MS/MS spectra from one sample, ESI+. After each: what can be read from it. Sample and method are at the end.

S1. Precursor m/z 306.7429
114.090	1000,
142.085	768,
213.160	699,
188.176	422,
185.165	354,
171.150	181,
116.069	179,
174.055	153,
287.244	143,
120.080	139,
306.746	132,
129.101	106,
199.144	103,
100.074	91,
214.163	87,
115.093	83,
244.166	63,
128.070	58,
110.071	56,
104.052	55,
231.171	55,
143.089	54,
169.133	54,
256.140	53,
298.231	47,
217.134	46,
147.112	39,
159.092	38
No confident formula. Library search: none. Observed at 273 s.

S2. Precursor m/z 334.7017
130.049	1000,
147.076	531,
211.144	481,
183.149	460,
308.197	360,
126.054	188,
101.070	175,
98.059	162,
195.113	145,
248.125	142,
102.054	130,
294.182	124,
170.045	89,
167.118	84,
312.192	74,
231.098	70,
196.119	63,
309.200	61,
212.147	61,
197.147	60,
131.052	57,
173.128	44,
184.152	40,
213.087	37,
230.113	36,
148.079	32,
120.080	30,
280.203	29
Low-mass fragments fit 102.054 C4H8NO2+, 101.070 C4H9N2O+. No confident formula. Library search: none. Observed at 273 s.

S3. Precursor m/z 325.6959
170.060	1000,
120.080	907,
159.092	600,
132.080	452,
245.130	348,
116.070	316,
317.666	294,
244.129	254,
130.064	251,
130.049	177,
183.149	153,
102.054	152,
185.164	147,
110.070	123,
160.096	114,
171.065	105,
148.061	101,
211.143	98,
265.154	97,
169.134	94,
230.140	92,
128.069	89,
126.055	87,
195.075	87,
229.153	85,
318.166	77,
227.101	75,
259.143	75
Low-mass fragments fit 116.070 C5H10NO2+, 102.054 C4H8NO2+. No confident formula. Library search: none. Observed at 275 s.

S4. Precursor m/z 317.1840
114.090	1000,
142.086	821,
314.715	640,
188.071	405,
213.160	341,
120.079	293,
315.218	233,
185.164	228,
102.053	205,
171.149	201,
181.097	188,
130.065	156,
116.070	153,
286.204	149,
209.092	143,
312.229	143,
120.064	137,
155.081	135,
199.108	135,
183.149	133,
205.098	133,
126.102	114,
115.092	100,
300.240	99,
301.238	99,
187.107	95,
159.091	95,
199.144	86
Low-mass fragments fit 120.064 C4H10NO3+, 116.070 C5H10NO2+, 102.053 C4H8NO2+. No confident formula. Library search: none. Observed at 276 s.

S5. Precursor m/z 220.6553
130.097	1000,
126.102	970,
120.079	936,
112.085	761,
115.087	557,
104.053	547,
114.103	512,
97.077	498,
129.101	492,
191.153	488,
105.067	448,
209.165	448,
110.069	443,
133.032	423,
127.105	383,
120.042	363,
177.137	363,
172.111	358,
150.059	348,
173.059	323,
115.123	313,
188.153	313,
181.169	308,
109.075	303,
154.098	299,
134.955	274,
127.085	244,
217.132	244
No confident formula. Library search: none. Observed at 278 s.

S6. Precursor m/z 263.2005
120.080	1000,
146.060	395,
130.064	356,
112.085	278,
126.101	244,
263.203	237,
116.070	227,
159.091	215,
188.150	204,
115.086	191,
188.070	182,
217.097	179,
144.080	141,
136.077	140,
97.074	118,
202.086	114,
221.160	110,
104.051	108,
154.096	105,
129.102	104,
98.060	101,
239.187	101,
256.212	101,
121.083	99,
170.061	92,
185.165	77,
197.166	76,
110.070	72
No confident formula. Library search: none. Observed at 279 s.

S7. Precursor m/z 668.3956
668.396	1000 [C31H54N7O9+ (precursor)],
555.313	965,
211.144	559 [C11H19N2O2+],
183.149	452 [C10H19N2O+],
308.197	236,
556.316	231,
458.260	226,
248.124	224,
126.054	135 [C6H8NO2+],
409.245	93,
421.281	92,
98.059	87 [C5H8NO+],
312.192	80,
147.076	78 [C5H11N2O3+],
522.329	77 [C26H44N5O6+],
195.113	74 [C10H15N2O2+],
212.147	65,
440.250	54 [C20H34N5O6+],
459.265	49,
393.285	44,
184.153	44,
557.318	41,
379.246	39,
309.200	37,
167.118	34,
537.304	32,
391.235	29,
230.113	28
Tentatively CCC(C)C(N)C(=O)N1CCCC1C(=O)N1CCCC1C(=O)NC(CC(C)C)C(=O)NC(C(=O)NC(CCC(N)=O)C(=O)O)C(C)O or a related isomer (C31H53N7O9, [M+H]+). Class: Polypeptides. Confidence 0.52. Observed at 281 s.
Structure candidates for C31H53N7O9 [M+H]+, most likely first: CCC(C)C(N)C(=O)N1CCCC1C(=O)N1CCCC1C(=O)NC(CC(C)C)C(=O)NC(C(=O)NC(CCC(N)=O)C(=O)O)C(C)O: 0.37; CCC(C)C(N)C(=O)N1CCCC1C(=O)N1CCCC1C(=O)NC(C(=O)NC(C(=O)NC(CCC(N)=O)C(=O)O)C(C)O)C(C)CC (in silico): 0.03; none of these: 0.60

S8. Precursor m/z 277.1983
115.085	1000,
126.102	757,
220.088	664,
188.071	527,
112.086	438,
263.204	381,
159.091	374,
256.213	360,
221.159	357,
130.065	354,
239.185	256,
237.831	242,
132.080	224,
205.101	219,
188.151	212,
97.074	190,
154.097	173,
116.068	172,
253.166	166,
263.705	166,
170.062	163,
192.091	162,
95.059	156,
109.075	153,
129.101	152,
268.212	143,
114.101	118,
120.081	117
Low-mass fragments fit 115.085 C5H11N2O+. No confident formula. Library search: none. Observed at 281 s.

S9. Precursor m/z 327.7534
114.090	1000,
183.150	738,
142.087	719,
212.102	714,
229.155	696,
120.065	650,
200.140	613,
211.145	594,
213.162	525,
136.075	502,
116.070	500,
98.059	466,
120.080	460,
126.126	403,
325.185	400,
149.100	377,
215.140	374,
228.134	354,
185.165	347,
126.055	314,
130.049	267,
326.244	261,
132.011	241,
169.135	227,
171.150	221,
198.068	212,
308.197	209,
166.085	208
Low-mass fragments fit 126.126 C8H16N+, 116.070 C5H10NO2+. No confident formula. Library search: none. Observed at 286 s.

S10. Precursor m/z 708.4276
213.123	1000 [C10H17N2O3+],
496.313	897,
397.244	702,
298.177	510,
497.316	273,
708.428	238 [C34H58N7O9+ (precursor)],
197.129	211 [C10H17N2O2+],
199.108	179 [C9H15N2O3+],
296.197	177,
398.248	155,
369.249	127,
312.193	115,
468.317	111,
428.214	107,
169.134	104 [C9H17N2O+],
214.127	96,
299.179	89,
553.334	85,
116.069	83 [C5H10NO2+],
171.113	82 [C8H15N2O2+],
229.154	77 [C11H21N2O3+],
478.302	72,
395.266	71,
427.255	66,
280.165	60,
217.118	51,
379.237	48,
211.145	42
Likely CC(C)C(NC(=O)C(NC(=O)C1CCCN1C(=O)C(N)C(C)O)C(C)C)C(=O)NC(C(=O)N1CCCC1C(=O)N1CCCC1C(=O)O)C(C)C or a close isomer (C34H57N7O9, [M+H]+). Confidence 0.78. Observed at 286 s.
Structure candidates for C34H57N7O9 [M+H]+, most likely first: CC(C)C(NC(=O)C(NC(=O)C1CCCN1C(=O)C(N)C(C)O)C(C)C)C(=O)NC(C(=O)N1CCCC1C(=O)N1CCCC1C(=O)O)C(C)C: 0.78; none of these: 0.22

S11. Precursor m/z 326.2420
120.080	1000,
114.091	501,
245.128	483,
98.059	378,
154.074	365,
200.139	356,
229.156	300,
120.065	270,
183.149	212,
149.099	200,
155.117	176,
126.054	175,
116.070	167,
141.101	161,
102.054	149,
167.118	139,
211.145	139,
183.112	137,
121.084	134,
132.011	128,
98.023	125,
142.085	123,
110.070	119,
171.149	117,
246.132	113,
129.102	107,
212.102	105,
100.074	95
Low-mass fragments fit 116.070 C5H10NO2+, 102.054 C4H8NO2+. No confident formula. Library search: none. Observed at 287 s.

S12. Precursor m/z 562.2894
229.155	1000 [C11H21N2O3+],
104.052	209 [C4H10NS+],
185.093	119 [C8H13N2O3+],
230.158	117,
203.102	105 [C8H15N2O4+],
360.196	88,
175.108	59 [C7H15N2O3+],
316.133	57 [C13H22N3O4S+],
130.085	46 [C6H12NO2+],
120.080	46,
293.160	33,
461.240	31,
379.244	31,
169.135	28,
213.124	28,
183.150	26,
217.134	26,
562.289	24 [C24H44N5O8S+ (precursor)],
245.128	24,
197.129	23,
217.118	22
Likely formula C24H43N5O8S ([M+H]+, ion C24H44N5O8S+). Confidence 0.89. Observed at 290 s.

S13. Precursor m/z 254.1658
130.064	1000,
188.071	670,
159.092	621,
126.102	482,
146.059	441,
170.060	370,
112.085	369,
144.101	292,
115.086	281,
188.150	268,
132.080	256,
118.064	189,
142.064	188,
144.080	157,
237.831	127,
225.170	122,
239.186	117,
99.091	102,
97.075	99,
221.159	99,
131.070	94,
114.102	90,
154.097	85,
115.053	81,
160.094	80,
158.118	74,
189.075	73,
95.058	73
Low-mass fragments fit 99.091 C5H11N2+. No confident formula. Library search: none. Observed at 290 s.

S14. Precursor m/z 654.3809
427.255	1000,
428.258	198,
200.139	141,
330.202	116,
211.144	98 [C11H19N2O2+],
183.149	79 [C10H19N2O+],
228.135	67,
308.197	60,
195.113	41 [C10H15N2O2+],
126.054	36,
325.187	32,
654.382	30 [C30H52N7O9+ (precursor)],
429.261	28,
312.192	23,
233.149	22
Tentatively CCC(C)C(NC(=O)C(N)CC(N)=O)C(=O)N1CCCC1C(=O)N1CCCC1C(=O)NC(CC(C)C)C(=O)NC(C(=O)O)C(C)O or a related isomer (C30H51N7O9, [M+H]+). Class: Polypeptides. Confidence 0.52. Observed at 291 s.
Structure candidates for C30H51N7O9 [M+H]+, most likely first: CCC(C)C(NC(=O)C(N)CC(N)=O)C(=O)N1CCCC1C(=O)N1CCCC1C(=O)NC(CC(C)C)C(=O)NC(C(=O)O)C(C)O: 0.37; CC(C)CC(NC(=O)C1CCCN1C(=O)C1CCCN1C(=O)C(CC(C)C)NC(=O)C(N)CC(N)=O)C(=O)NC(C(=O)O)C(C)O: 0.06; none of these: 0.57

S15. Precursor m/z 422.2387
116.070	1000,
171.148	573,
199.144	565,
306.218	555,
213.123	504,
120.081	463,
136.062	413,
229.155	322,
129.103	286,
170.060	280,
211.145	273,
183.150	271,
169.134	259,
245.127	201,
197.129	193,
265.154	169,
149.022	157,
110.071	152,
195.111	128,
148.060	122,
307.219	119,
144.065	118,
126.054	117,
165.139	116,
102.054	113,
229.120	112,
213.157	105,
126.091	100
Low-mass fragments fit 169.134 C9H17N2O+, 165.139 C10H17N2+, 116.070 C5H10NO2+, 102.054 C4H8NO2+. No confident formula. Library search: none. Observed at 292 s.

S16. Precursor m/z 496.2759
345.186	1000 [C17H29O7+],
120.080	934,
492.255	766,
199.108	600 [C9H15N2O3+],
227.103	588,
344.179	567 [C15H26N3O6+],
246.132	460,
228.106	410,
121.083	404,
229.118	391 [C10H17N2O4+],
102.054	385 [C4H8NO2+],
266.114	358,
493.256	353,
351.204	320,
218.137	308,
128.070	296 [C6H10NO2+],
183.150	284 [C10H19N2O+],
217.134	284 [C13H17N2O+],
245.126	279 [C14H17N2O2+],
375.174	264,
346.191	255,
229.155	242,
247.129	233,
200.110	224,
155.081	222 [C7H11N2O2+],
215.140	212,
116.069	202 [C5H10NO2+],
183.113	189 [C9H15N2O2+]
Likely formula C23H37N5O7 ([M+H]+, ion C23H38N5O7+). Class: Polypeptides. This scan alone may not settle the call. Confidence 0.84. Observed at 298 s.
Structure candidates for C23H37N5O7 [M+H]+, most likely first: CCC(C)C(NC(=O)C1CCCN1C(=O)CNC(=O)C1CCC(=O)N1)C(=O)NC(C(=O)O)C(C)C (in silico): 0.12; CC(C)CC(NC(=O)C1CCCN1C(=O)CNC(=O)C1CCC(=O)N1)C(=O)NC(C(=O)O)C(C)C (in silico): 0.03; none of these: 0.85

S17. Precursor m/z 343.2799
116.070	1000 [C5H10NO2+],
140.142	811 [C9H18N+],
181.077	647,
110.070	493 [C5H8N3+],
229.154	406,
114.091	377 [C6H12NO+],
199.085	276,
209.071	275,
251.152	234,
130.064	229 [C9H8N+],
253.094	229,
129.102	217 [C6H13N2O+],
197.166	213,
148.051	208,
182.079	200,
138.091	195 [C8H12NO+],
120.081	193,
159.091	177 [C10H11N2+],
183.089	174 [C12H11N2+],
249.100	171,
142.087	164 [C7H12NO2+],
132.081	148 [C9H10N+],
223.154	142,
98.094	140 [C6H12N+],
130.086	130 [C6H12NO2+],
154.066	130,
128.106	128 [C7H14NO+],
121.074	125 [C7H9N2+]
Best ion formula, uncertain: C16H35N6O2+. This scan alone may not settle the call. Confidence 0.79. Observed at 300 s.

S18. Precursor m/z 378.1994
229.155	1000,
212.103	841,
132.101	272 [C6H14NO2+],
167.082	256 [C8H11N2O2+],
203.066	248 [C7H11N2O5+],
116.070	226 [C5H10NO2+],
175.072	219 [C6H11N2O4+],
184.108	219,
157.061	163 [C6H9N2O3+],
120.080	153,
230.157	151,
316.151	134 [C18H22NO4+ (CH6N2O lost)],
369.687	130,
309.146	120,
183.149	119 [C10H19N2O+],
115.086	116 [C5H11N2O+],
286.206	103,
263.139	100 [C14H19N2O3+],
125.070	76 [C6H9N2O+],
213.106	72,
290.143	69,
131.081	66 [C5H11N2O2+],
115.049	64 [C4H7N2O2+],
201.124	61,
300.118	59 [C17H18NO4+ (C2H10N2O lost)],
195.076	57 [C9H11N2O3+],
320.161	53 [C16H22N3O4+ (C3H6O lost)],
354.167	53
Best ion formula, uncertain: C19H28N3O5+. This scan alone may not settle the call. Confidence 0.79. Observed at 301 s.

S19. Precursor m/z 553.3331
326.208	1000,
229.155	402,
200.139	172 [C9H18N3O2+],
327.211	164,
228.134	59,
230.158	44,
325.187	29,
126.054	26,
155.117	25,
183.113	22,
195.113	21
Tentatively CCC(C)C(NC(=O)C(N)CC(N)=O)C(=O)N1CCCC1C(=O)N1CCCC1C(=O)NC(CC(C)C)C(=O)O or a related isomer (C26H44N6O7, [M+H]+). This scan alone may not settle the call. Confidence 0.52. Observed at 304 s.
Structure candidates for C26H44N6O7 [M+H]+, most likely first: CCC(C)C(NC(=O)C(N)CC(N)=O)C(=O)N1CCCC1C(=O)N1CCCC1C(=O)NC(CC(C)C)C(=O)O: 0.30; CCC(C)C(NC(=O)C1CCCN1C(=O)C1CCCN1C(=O)C(NC(=O)C(N)CC(N)=O)C(C)CC)C(=O)O (in silico): 0.09; none of these: 0.61

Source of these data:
Species: Photorhabdus or Xenorhabdus
Mass spectrometer: impact
Preparation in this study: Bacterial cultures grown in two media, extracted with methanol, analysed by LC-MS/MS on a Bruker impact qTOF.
Extract: methanol
Method: Bruker impact qTOF LC-MS/MS
Material: bacterial culture extract
Dataset: PhotoXeno Thai screen
Repository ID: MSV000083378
